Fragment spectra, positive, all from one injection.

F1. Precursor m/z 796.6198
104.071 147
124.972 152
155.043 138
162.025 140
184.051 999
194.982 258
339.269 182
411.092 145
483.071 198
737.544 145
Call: Precursor loses C3H9N to 737.544. No formula scored well. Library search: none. tR 5.5 min.

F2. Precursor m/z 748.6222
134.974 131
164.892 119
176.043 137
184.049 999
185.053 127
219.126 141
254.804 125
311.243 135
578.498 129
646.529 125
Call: Tentatively the lipid PC O-34:0 (C42H86NO7P, [M+H]+). tR 5.7 min.

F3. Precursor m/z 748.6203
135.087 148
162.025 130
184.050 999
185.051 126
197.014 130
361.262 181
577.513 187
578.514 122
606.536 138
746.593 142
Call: Tentatively the lipid PC O-34:0 (C42H86NO7P, [M+H]+). tR 5.8 min.

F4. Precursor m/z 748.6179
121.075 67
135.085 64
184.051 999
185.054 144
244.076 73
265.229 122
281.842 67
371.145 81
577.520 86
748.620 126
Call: Tentatively the lipid PC O-34:0 (C42H86NO7P, [M+H]+). Confidence 0.58. tR 6.0 min.

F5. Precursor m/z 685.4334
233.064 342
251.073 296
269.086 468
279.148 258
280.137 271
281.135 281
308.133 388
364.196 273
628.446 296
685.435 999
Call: Best ion formula, uncertain: C42H63NaO4P+. Another ion of the same compound would help confirm this. tR 6.6 min.

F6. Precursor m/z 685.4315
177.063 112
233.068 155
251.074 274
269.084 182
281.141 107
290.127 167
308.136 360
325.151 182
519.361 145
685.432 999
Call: Best ion formula, uncertain: C42H63NaO4P+. Another ion of the same compound would help confirm this. tR 6.7 min.

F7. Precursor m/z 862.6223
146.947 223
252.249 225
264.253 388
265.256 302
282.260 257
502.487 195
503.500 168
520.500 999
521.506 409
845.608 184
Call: Composition C46H88NO13+; not identified further. A better scan would help confirm this. tR 6.8 min.

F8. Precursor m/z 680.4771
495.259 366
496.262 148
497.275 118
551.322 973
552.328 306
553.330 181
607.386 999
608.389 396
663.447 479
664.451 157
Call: Best ion formula, uncertain: C42H67NO4P+. tR 7.0 min.

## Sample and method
Acquired on: maXis
Method: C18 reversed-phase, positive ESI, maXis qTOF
Run type: blank
Study: Cross Sectional CF Sputum Samples
Keywords: cystic fibrosis, sputum
Repository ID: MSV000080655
